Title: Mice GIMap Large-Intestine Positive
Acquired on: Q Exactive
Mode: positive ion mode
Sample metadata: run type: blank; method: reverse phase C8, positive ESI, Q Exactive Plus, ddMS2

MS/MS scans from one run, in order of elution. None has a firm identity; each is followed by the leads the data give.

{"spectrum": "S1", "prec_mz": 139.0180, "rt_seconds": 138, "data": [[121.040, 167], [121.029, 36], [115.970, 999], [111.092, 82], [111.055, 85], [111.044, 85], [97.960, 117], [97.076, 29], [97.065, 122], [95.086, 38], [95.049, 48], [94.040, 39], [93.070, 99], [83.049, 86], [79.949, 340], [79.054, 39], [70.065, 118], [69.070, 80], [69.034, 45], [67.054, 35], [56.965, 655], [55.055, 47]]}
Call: No formula scored well. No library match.

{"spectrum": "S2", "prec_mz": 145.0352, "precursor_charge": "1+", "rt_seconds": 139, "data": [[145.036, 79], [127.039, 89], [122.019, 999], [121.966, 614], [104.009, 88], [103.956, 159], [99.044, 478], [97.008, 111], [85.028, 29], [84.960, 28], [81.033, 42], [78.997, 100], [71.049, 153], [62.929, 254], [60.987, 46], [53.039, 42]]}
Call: Reads as inorganic or metal-containing ion. This scan alone may not settle the call. Confidence 0.78.

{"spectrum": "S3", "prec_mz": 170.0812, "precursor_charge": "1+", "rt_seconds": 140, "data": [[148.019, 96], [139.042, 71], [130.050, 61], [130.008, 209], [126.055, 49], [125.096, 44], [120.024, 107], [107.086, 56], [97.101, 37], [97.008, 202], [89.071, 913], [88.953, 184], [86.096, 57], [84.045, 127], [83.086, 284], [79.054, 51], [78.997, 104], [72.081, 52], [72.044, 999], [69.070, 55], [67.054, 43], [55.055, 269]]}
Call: Ion formula C8H12NO3+; adduct and structure open. Much of the strong signal is not assigned to this ion.

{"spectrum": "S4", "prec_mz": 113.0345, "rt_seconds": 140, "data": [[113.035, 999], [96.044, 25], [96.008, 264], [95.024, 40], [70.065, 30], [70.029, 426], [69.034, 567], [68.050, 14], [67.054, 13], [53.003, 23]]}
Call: Ion formula C4H5N2O2+; adduct and structure open. Likely class: Diazines. Confidence 1.00.
Peak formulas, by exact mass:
- 113.035 C4H5N2O2+ precursor
- 96.008 C4H2NO2+
- 95.024 C4H3N2O+
- 70.029 C3H4NO+
- 53.003 C3HO+

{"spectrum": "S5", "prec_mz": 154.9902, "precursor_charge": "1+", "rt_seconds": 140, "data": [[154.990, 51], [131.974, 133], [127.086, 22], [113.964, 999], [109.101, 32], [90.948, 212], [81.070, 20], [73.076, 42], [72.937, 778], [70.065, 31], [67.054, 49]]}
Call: Reads as inorganic or metal-containing ion. Confidence 0.80.

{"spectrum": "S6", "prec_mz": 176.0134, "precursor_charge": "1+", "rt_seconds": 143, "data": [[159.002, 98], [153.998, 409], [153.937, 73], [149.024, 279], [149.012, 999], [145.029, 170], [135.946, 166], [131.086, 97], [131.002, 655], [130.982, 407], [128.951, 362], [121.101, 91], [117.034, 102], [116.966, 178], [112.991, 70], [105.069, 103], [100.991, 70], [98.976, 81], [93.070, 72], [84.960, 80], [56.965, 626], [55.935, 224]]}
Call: No formula scored well. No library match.

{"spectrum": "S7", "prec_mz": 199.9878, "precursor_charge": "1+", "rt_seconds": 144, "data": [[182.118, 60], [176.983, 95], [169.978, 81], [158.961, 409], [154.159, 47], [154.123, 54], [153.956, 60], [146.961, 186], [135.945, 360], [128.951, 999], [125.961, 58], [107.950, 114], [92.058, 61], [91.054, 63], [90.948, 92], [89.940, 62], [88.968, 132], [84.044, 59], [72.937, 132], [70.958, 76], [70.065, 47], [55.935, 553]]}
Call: Reads as inorganic or metal-containing ion. Confidence 0.80.

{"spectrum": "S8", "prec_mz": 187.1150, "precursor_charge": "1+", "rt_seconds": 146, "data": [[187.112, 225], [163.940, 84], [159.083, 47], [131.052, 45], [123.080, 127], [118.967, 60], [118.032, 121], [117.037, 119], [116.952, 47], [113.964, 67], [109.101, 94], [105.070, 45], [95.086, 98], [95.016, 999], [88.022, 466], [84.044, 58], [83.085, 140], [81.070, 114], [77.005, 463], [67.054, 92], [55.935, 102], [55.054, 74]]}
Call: Ion formula probably C10H19OS+. The call may need more than this one scan. Much of the strong signal is not assigned to this ion.

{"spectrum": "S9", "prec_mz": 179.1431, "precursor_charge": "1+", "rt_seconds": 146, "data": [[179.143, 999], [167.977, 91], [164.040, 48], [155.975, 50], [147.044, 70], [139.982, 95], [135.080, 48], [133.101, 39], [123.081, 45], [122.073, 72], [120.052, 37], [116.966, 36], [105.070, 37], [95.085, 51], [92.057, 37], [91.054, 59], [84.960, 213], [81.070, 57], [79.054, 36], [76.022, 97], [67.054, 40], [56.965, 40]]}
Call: Likely formula C12H18O ([M+H]+, ion C12H19O+).

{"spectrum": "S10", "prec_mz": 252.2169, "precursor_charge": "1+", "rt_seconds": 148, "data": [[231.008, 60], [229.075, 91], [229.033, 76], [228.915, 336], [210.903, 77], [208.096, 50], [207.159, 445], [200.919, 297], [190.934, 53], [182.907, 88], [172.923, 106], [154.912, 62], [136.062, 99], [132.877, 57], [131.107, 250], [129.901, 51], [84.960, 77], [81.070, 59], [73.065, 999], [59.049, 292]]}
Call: Likely formula C12H26O4 ([M+NH4]+, ion C12H30NO4+). Likely class: Organooxygen compounds. Confidence 0.76.
Peak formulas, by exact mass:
- 207.159 C10H23O4+
- 131.107 C7H15O2+
- 81.070 C6H9+
- 73.065 C4H9O+
- 59.049 C3H7O+
Possible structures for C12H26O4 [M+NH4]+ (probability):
- 2-[2-(2-ethoxypropoxy)propoxy]-1-methoxypropane, CCOC(C)COC(C)COC(C)COC 0.38
- 1-ethoxy-2-[2-(2-methoxypropoxy)propoxy]propane, CCOCC(C)OCC(C)OCC(C)OC 0.17
- none of these 0.45

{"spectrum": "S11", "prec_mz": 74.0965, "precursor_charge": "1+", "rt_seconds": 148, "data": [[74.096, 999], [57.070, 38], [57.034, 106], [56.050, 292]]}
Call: Ion formula probably C4H12N+.

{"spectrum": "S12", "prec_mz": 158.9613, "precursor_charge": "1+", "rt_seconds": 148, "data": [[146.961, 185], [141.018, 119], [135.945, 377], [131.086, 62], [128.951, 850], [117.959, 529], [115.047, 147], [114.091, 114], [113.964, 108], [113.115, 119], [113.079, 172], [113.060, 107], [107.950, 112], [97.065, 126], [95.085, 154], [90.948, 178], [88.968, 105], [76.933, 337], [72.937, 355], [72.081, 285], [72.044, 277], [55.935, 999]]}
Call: Probably not a sample metabolite as such: iron adduct ion, FeC3H5NO3+. Confidence 0.97.

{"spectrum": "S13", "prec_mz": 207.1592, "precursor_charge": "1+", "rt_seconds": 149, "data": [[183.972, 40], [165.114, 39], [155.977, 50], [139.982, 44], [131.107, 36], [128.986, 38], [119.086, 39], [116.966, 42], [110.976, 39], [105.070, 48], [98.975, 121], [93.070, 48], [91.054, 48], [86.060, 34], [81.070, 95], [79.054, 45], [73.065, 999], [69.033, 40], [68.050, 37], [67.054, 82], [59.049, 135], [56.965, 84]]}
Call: Likely formula C10H22O4 ([M+H]+, ion C10H23O4+). Confidence 0.78.
Peak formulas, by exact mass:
- 105.070 C8H9+
- 93.070 C7H9+
- 91.054 C7H7+
- 81.070 C6H9+
- 79.054 C6H7+
- 73.065 C4H9O+
- 69.033 C4H5O+
- 67.054 C5H7+
- 59.049 C3H7O+
Possible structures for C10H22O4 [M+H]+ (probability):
- COCC(C)OCC(C)OCC(C)O 0.07
- decane-1,5,6,10-tetrol, OCCCCC(O)C(O)CCCCO (in silico) 0.03
- none of these 0.90

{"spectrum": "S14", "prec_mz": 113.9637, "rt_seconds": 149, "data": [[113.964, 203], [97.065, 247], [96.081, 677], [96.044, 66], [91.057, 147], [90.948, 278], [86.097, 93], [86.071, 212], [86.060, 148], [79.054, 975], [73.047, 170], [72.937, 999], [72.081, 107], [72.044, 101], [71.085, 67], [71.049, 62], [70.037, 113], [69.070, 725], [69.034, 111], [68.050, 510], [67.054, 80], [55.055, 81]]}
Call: Probably not a sample metabolite as such: iron adduct ion, FeC2H4NO+. Confidence 0.97.

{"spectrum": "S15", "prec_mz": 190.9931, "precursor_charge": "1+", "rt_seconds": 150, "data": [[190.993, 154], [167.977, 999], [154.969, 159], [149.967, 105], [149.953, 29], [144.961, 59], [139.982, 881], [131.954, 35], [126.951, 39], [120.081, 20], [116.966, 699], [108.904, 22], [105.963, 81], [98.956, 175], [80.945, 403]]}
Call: Reads as inorganic or metal-containing ion. Confidence 0.80.

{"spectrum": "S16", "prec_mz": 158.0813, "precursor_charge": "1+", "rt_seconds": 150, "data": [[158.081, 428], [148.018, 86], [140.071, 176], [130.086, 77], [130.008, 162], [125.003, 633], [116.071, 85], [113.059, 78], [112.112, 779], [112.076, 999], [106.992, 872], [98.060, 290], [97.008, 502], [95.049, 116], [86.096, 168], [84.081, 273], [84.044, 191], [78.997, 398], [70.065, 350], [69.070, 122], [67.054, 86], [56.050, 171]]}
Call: Ion formula C7H12NO3+; adduct and structure open.

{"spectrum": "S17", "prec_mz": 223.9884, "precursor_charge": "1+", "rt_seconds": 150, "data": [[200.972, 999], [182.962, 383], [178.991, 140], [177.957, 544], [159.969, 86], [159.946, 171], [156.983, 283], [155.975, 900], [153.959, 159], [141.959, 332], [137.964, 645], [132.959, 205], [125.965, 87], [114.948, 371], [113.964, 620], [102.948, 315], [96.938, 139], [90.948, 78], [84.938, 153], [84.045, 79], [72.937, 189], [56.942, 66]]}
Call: Reads as inorganic or metal-containing ion. Confidence 0.80.

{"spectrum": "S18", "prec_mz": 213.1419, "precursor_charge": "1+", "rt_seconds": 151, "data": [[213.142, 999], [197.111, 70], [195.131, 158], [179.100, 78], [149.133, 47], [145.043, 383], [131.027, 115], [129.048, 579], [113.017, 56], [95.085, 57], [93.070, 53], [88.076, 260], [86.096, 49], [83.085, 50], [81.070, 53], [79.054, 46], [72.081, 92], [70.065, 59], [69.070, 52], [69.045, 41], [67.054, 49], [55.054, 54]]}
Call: Neutral losses: H2O to 195.131. By mass alone: 149.133 C11H17+, 95.085 C7H11+, 93.070 C7H9+, 86.096 C5H12N+, 83.085 C6H11+, 81.070 C6H9+, 79.054 C6H7+, 72.081 C4H10N+, 70.065 C4H8N+, 69.070 C5H9+, 69.045 C3H5N2+, 67.054 C5H7+, 55.054 C4H7+. No formula scored well. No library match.

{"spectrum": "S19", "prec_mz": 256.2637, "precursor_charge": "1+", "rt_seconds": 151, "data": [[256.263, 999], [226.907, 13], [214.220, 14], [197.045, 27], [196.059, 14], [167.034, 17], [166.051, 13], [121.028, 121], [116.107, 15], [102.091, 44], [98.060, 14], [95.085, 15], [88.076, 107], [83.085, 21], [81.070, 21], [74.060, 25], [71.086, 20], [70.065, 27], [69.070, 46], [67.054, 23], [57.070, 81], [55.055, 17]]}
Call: Ion formula C16H34NO+; adduct and structure open. Likely class: Fatty Acyls. Confidence 1.00.
Peak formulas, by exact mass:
- 256.263 C16H34NO+ precursor
- 116.107 C6H14NO+
- 102.091 C5H12NO+
- 95.085 C7H11+
- 88.076 C4H10NO+
- 83.085 C6H11+
- 81.070 C6H9+
- 74.060 C3H8NO+
- 71.086 C5H11+
- 70.065 C4H8N+
- 69.070 C5H9+
- 67.054 C5H7+
- 57.070 C4H9+
- 55.055 C4H7+

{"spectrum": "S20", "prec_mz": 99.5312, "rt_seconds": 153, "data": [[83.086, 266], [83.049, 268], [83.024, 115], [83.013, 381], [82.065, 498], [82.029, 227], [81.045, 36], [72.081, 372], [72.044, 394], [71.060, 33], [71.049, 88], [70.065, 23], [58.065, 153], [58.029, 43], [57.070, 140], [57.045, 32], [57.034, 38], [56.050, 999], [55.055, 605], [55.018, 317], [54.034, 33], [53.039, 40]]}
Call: No formula scored well. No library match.

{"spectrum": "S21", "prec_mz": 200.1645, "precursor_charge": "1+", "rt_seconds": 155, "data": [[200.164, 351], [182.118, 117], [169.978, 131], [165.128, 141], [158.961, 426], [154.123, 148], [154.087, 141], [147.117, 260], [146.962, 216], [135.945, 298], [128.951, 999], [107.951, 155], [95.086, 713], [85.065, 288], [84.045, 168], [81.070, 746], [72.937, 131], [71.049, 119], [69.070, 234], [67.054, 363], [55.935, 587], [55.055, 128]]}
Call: Ion formula probably C11H22NO2+. Confidence 0.69.
Peak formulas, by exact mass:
- 200.164 C11H22NO2+ precursor
- 165.128 C11H17O+
- 154.123 C9H16NO+
- 147.117 C11H15+
- 95.086 C7H11+
- 85.065 C5H9O+
- 84.045 C4H6NO+
- 81.070 C6H9+
- 71.049 C4H7O+
- 69.070 C5H9+
- 67.054 C5H7+
- 55.055 C4H7+
Possible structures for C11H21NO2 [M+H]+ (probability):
- 2-aminoundec-10-enoic acid, C=CCCCCCCCC(N)C(=O)O 0.14
- none of these 0.86

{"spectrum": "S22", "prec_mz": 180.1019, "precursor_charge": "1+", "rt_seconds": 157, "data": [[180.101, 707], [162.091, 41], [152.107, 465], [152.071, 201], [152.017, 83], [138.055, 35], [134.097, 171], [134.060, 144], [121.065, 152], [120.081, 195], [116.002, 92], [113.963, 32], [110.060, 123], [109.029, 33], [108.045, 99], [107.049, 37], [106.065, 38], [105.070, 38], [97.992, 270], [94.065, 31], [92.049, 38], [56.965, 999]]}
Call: Likely formula C10H13NO2 ([M+H]+, ion C10H14NO2+). Confidence 0.74.
Peak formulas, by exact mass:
- 180.101 C10H14NO2+ precursor
- 162.091 C10H12NO+
- 152.107 C9H14NO+
- 152.071 C8H10NO2+
- 134.097 C9H12N+
- 134.060 C8H8NO+
- 121.065 C8H9O+
- 120.081 C8H10N+
- 110.060 C6H8NO+
- 108.045 C6H6NO+
Possible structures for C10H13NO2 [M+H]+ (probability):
- fusaric acid, CCCCc1ccc(C(=O)O)nc1 0.15
- none of these 0.85
